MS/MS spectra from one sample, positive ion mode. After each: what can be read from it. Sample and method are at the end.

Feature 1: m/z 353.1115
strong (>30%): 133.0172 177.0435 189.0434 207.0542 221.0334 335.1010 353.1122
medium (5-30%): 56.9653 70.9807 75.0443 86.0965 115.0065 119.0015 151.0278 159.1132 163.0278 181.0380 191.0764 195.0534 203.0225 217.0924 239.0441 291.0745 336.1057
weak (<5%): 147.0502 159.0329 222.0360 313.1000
Candidate ion formulas, none certain: C11H21N4O7S+ 0.09. Mass differences fit H2O to 335.1010, C6H10O4 to 207.0542. Low-mass fragments fit 159.1132 C7H15N2O2+, 86.0965 C5H12N+, 75.0443 C3H7O2+. Eluted at 0.4 min.

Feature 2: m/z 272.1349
strong (>30%): 166.0975 [C8H12N3O+] 198.0872 [C8H12N3O3+ (C2H6N2O lost)] 212.1030 [C9H14N3O3+ (CH4N2O lost)]
medium (5-30%): 61.0401 75.0555 [C2H7N2O+] 98.0349 [C3H4N3O+] 110.0349 [C4H4N3O+] 115.0753 [C6H11O2+] 119.0188 152.0819 [C7H10N3O+] 168.0505 186.0611 186.1239 [C8H16N3O2+ (C2H2N2O2 lost)] 187.0449 204.0716 205.0558 210.0610 213.0607 228.0720 [C7H10N5O4+ (C3H8 lost)] 229.1297 [C9H17N4O3+ (HNCO lost)] 231.0711 272.1351 [C10H18N5O4+ (precursor)]
weak (<5%): 69.0702 [C5H9+] 70.0654 [C4H8N+] 86.0964 [C5H12N+] 101.0597 [C5H9O2+] 213.1059 246.0821
Ion formula probably C10H18N5O4+. (p = 0.53). Eluted at 0.4 min.

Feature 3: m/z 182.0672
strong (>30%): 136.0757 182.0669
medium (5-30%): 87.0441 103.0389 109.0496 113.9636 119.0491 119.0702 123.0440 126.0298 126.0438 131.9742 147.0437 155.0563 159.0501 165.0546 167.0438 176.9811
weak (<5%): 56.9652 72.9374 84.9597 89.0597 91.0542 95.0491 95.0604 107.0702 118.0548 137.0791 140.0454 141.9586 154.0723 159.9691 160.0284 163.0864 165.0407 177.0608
C6H8N5O2+; most likely C6H7N5O2 as [M+H]+. No structure assigned. Eluted at 0.4 min.

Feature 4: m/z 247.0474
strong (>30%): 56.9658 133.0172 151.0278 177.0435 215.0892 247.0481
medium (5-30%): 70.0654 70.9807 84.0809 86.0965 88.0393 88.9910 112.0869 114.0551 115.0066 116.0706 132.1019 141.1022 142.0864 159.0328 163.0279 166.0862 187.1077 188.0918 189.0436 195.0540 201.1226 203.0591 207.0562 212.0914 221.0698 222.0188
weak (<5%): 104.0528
Likely calcium adduct ion: CaC7H12N4O2Na+. (p = 0.55). Eluted at 0.5 min.

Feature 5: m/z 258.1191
strong (>30%): 152.0819 [C7H10N3O+] 198.0873 [C8H12N3O3+ (CH4N2O lost)] 234.9510
medium (5-30%): 61.0401 82.0652 [C5H8N+] 84.9597 100.0214 101.0597 [C5H9O2+] 108.0444 [C6H6NO+] 125.0710 [C6H9N2O+] 127.0867 [C6H11N2O+] 128.0705 [C6H10NO2+] 146.0270 164.0231 170.0924 [C7H12N3O2+ (C2H4N2O2 lost)] 172.1082 [C7H14N3O2+ (C2H2N2O2 lost)] 213.0102 215.1140 [C8H15N4O3+ (HNCO lost)] 216.9513 231.0211 240.0869 241.0909 258.1185 [C9H16N5O4+ (precursor)]
weak (<5%): 72.0811 [C4H10N+] 84.0809 [C5H10N+] 110.0348 [C4H4N3O+] 146.0126 213.0698 218.0701
Ion formula probably C9H16N5O4+. (p = 0.56). Eluted at 0.4 min.

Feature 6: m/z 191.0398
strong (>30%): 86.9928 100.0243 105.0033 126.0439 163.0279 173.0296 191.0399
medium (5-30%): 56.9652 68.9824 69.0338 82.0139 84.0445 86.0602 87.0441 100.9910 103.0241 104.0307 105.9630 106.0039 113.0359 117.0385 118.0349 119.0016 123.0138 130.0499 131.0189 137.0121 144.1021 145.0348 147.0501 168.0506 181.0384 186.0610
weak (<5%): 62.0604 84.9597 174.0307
Mass differences fit H2O to 173.0296, CH2O2 to 145.0348, C2H2O3 to 117.0385. Eluted at 0.4 min.

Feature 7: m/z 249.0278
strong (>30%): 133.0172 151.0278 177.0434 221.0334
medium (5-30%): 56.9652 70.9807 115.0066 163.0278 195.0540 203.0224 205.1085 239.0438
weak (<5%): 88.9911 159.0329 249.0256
Likely calcium adduct ion: CaC7H13O7+. (p = 0.90). Eluted at 0.4 min.

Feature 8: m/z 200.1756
strong (>30%): 70.0654 [C4H8N+] 112.0757 [C6H10NO+ (C4H12N2 lost)] 157.1336 [C8H17N2O+ (C2H5N lost)]
medium (5-30%): 72.0810 [C4H10N+] 84.0809 [C5H10N+] 89.1073 [C4H13N2+] 114.0550 114.0913 [C6H12NO+ (C4H10N2 lost)] 143.1179 [C7H15N2O+ (C3H7N lost)] 200.1762 [C10H22N3O+ (precursor)]
weak (<5%): 86.0965 [C5H12N+] 98.0965 [C6H12N+] 158.0298 176.0404
C10H22N3O+; most likely C10H21N3O as [M+H]+. No structure assigned. (p = 0.71). Eluted at 0.4 min.

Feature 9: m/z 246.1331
strong (>30%): 56.9652 72.0811 [C4H10N+] 84.0445 [C4H6NO+] 84.0809 [C5H10N+] 86.0965 [C5H12N+] 118.0862 [C5H12NO2+] 133.0171 151.0279 177.0435 200.1279 [C10H18NO3+ (CH2O2 lost)] 228.1216 246.1336 [C11H20NO5+ (precursor)]
medium (5-30%): 70.0654 [C4H8N+] 70.9806 72.0447 [C3H6NO+] 84.9598 97.0648 [C6H9O+] 100.0755 [C5H10NO+] 114.0550 [C5H8NO2+] 114.0662 116.0707 [C5H10NO2+] 129.1022 131.0575 156.1019 [C8H14NO2+ (C3H6O3 lost)] 168.0655 [C8H10NO3+ (C3H10O2 lost)] 182.1174 [C10H16NO2+ (CH2O2 + H2O lost)] 183.1127 184.0959 [C9H14NO3+ (C2H6O2 lost)] 187.1079 195.0541 205.0380 207.0540 215.0896 221.0698 223.0489 229.1177
Ion formula probably C11H20NO5+. Likely class: Carboxylic acids and derivatives. (p = 0.86). Eluted at 0.4 min.

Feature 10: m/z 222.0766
strong (>30%): 130.0651 [C9H8N+ (C2H4O4 lost)] 132.0444 [C8H6NO+ (C3H6O3 lost)] 148.0757 [C9H10NO+ (C2H2O3 lost)] 158.0601 [C10H8NO+ (CH2O2 + H2O lost)] 176.0707 [C10H10NO2+ (CH2O2 lost)] 176.1067
medium (5-30%): 56.9652 72.0446 [C3H6NO+] 84.9598 89.0598 90.0550 [C3H8NO2+] 91.0583 103.0390 [C4H7O3+] 120.0807 [C8H10N+] 126.0438 133.0172 139.0515 158.0962 174.9849 175.0281 175.0866 176.9807 177.0742 185.1004 193.0386 199.9967 203.1111 204.0655 [C11H10NO3+ (H2O lost)] 222.0765 [C11H12NO4+ (precursor)]
weak (<5%): 116.0340 [C4H6NO3+] 117.0380 138.0546 [C7H8NO2+ (C4H4O2 lost)] 198.0011
C11H12NO4+; most likely C11H11NO4 as [M+H]+. No structure assigned. (p = 0.77). Eluted at 0.6 min.
Ranked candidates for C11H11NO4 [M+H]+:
2-(oxaldehydoylamino)-3-phenylpropanoic acid, O=CC(=O)NC(Cc1ccccc1)C(=O)O (0.15)
not listed (0.85)

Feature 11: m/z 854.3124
strong (>30%): 138.0550 [C7H8NO2+] 168.0658 [C8H10NO3+] 204.0870 [C8H14NO5+]
medium (5-30%): 75.0443 [C3H7O2+] 126.0552 [C6H8NO2+] 144.0656 [C6H10NO3+] 186.0763 [C8H12NO4+] 365.0059 366.1389 [C14H24NO10+]
C32H56NO25+; most likely C32H55NO25 as [M+H]+. No structure assigned. Likely class: Organooxygen compounds. (p = 0.99). Eluted at 0.3 min.
Ranked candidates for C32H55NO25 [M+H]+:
CC(=O)NC1C(OC2C(O)C(CO)OC(OC3C(CO)OC(O)C(O)C3O)C2O)OC(CO)C(OC2OC(C)C(O)C(O)C2O)C1OC1OC(CO)C(O)C(O)C1O (0.05)
Glycan LNFP III, CC(=O)NC1C(OC2C(O)C(CO)OC(OC3C(CO)OC(O)C(O)C3O)C2O)OC(CO)C(OC2OC(CO)C(O)C(O)C2O)C1OC1OC(C)C(O)C(O)C1O (0.05)
CC(=O)NC1C(OC2C(CO)OC(OC3C(CO)OC(O)C(O)C3O)C(O)C2O)OC(CO)C(OC2OC(CO)C(O)C(O)C2O)C1OC1OC(C)C(O)C(O)C1O (0.04)
Lacto-N-fucopentaose-2, CC(=O)NC1C(OC2C(O)C(CO)OC(OC(C(O)CO)C(O)C(O)C=O)C2O)OC(CO)C(OC2OC(C)C(O)C(O)C2O)C1OC1OC(CO)C(O)C(O)C1O (0.04)
not listed (0.82)

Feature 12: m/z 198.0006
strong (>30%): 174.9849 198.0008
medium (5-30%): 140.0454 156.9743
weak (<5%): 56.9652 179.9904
Reads as inorganic or metal-containing ion. A better scan would help confirm this. (p = 0.78). Eluted at 0.7 min.

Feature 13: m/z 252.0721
strong (>30%): 136.0618 [C5H6N5+] 162.0775 [C7H8N5+ (C2H2O4 lost)] 252.0723 [C9H10N5O4+ (precursor)]
medium (5-30%): 71.0494 [C4H7O+] 84.9597 87.0441 [C4H7O2+] 89.0597 103.0389 [C4H7O3+] 111.0440 [C6H7O2+] 113.0597 [C6H9O2+] 122.0270 131.0702 133.0858 137.0458 [C5H5N4O+] 145.0319 163.0423 188.0576 [C8H6N5O+ (CH2O2 + H2O lost)] 192.0515 [C7H6N5O2+ (C2H4O2 lost)] 201.0184 206.0674 [C8H8N5O2+ (CH2O2 lost)] 219.0292 229.0133 234.0617 [C9H8N5O3+ (H2O lost)]
weak (<5%): 56.9652 72.0810 95.0491 [C6H7O+] 102.9702 121.0857 137.0102 [C4HN4O2+] 148.0617 [C6H6N5+] 189.0428 206.1177 207.0539 211.0028 225.0258 235.0649
[M+H]+ of C9H9N5O4; best candidate, uncertain: 2-(9H-purin-6-ylamino)butanedioic acid, O=C(O)CC(Nc1ncnc2[nH]cnc12)C(=O)O. Likely class: Carboxylic acids and derivatives. (p = 0.64). Eluted at 0.4 min.
Ranked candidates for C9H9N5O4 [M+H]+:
2-(9H-purin-6-ylamino)butanedioic acid, O=C(O)CC(Nc1ncnc2[nH]cnc12)C(=O)O (0.64)
not listed (0.36)

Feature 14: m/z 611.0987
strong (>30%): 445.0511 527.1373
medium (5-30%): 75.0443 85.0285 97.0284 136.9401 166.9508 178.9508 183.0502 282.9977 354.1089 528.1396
Low-mass fragments fit 97.0284 C5H5O2+, 85.0285 C4H5O2+, 75.0443 C3H7O2+. Eluted at 0.3 min.

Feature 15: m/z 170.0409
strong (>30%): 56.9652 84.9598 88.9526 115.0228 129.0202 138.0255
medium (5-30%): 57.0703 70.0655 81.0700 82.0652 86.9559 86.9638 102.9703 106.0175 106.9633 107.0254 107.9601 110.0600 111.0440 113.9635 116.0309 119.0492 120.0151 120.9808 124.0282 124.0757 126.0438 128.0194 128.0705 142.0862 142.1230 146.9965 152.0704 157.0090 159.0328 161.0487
Low-mass fragments fit 111.0440 C6H7O2+, 70.0655 C4H8N+. Eluted at 0.7 min.

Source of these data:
Source: Homo sapiens
Acquired on: Q Exactive
Study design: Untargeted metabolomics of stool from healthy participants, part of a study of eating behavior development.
Material: stool
Method: C18 RP-UHPLC, Q Exactive, positive mode
Extract: ethanol-water (9:1)
Clinical group: healthy
Data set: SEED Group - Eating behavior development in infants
Tags: Metabolomics
